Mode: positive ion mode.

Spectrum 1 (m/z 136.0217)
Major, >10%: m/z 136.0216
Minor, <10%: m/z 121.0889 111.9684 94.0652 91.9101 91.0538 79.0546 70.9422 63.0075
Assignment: The ion is C7H6NS+. This scan alone may not settle the call. Eluted at 9.4 min.

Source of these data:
Organism: Mus musculus
Instrument: Q Exactive
Sex: female
Method: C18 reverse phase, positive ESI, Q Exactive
Extract: methanol-water (1:1)
Dataset: ABX 3D Mouse Plates 17-21
